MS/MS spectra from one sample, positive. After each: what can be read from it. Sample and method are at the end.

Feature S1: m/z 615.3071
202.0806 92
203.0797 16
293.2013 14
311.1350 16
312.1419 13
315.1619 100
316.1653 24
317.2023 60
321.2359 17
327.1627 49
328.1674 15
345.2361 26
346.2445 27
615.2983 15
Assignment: C33H44N4NaO6+; most likely C33H44N4O6 as [M+Na]+. No structure assigned. A better scan would help confirm this. tR 9.6 min.
Ranked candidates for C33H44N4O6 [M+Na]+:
- C=CC1=C(C)C(Cc2[nH]c(CC3=C(CCC(=O)O)C(C)C(=CC4NC(=O)C(C)C4CC)N3)c(CCC(=O)O)c2C)NC1=O: 0.10
- other: 0.90
Peaks:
- 346.2445 C18H33N3NaO2+

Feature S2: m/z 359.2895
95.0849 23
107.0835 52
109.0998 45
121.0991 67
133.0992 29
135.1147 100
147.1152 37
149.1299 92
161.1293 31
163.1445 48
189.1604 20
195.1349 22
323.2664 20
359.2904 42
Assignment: Composition C24H39O2+; not identified further. A better scan would help confirm this. Some main peaks are unassigned, so the spectrum may be mixed. tR 9.8 min.

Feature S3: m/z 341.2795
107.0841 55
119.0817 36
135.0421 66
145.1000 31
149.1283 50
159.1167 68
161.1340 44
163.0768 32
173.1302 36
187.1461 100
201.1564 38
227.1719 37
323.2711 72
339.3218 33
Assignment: Composition C24H37O+; not identified further. A better scan would help confirm this. Some main peaks are unassigned, so the spectrum may be mixed. tR 9.8 min.

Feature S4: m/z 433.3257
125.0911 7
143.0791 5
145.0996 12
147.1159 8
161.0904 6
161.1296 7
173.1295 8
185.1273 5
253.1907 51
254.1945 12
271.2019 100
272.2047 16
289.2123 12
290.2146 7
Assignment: Ion formula probably C27H45O4+. A better scan would help confirm this. Some main peaks are unassigned, so the spectrum may be mixed. tR 9.9 min.

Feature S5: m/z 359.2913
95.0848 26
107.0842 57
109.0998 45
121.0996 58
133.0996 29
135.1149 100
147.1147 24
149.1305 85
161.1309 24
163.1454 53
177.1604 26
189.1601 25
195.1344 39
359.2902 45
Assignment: Composition C24H39O2+; not identified further. A better scan would help confirm this. Some main peaks are unassigned, so the spectrum may be mixed. tR 10.0 min.

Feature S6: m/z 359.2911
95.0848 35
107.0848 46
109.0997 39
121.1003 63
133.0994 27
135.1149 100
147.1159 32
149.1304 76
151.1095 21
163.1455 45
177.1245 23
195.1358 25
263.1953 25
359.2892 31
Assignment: Composition C24H39O2+; not identified further. A better scan would help confirm this. Some main peaks are unassigned, so the spectrum may be mixed. tR 10.0 min.

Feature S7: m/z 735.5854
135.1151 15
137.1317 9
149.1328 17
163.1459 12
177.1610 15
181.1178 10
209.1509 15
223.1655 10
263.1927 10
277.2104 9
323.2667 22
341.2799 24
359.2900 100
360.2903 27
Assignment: Ion formula probably C48H79O5+. A better scan would help confirm this. Some main peaks are unassigned, so the spectrum may be mixed. tR 10.0 min.

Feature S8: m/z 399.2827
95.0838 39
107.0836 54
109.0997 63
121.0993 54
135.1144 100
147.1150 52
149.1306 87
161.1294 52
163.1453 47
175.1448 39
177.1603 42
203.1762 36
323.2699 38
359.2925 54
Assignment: Likely Lithocholic acid, CC(CCC(=O)O)C1CCC2C3CCC4CC(O)CCC4(C)C3CCC12C or a close isomer (C24H40O3, [M+Na]+). Class: Steroids and steroid derivatives. A better scan would help confirm this. tR 10.1 min.
Ranked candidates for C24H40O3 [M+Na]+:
- Lithocholic acid, CC(CCC(=O)O)C1CCC2C3CCC4CC(O)CCC4(C)C3CCC12C: 0.41
- CC(CCC(=O)O)C1CCC2C3CCC4CCCCC4(C)C3C(O)CC12C: 0.08
- 7alpha-Hydroxy-5beta-cholan-24-oic Acid, CC(CCC(=O)O)C1CCC2C3C(O)CC4CCCCC4(C)C3CCC12C: 0.07
- CC(CCC(=O)O)C1CCC2C3CC(O)C4CCCCC4(C)C3CCC12C: 0.03
- CC(CCC(=O)O)C1CCC2C3CCC4CC(O)CCC4C3CCCC12C: 0.03
- other: 0.38

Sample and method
Sample origin: Homo sapiens
Mass spectrometer: maXis
Study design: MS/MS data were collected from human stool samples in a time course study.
Method: maXis instrument, MS/MS
Material: stool
Project: Human Stool Study from Human Stool
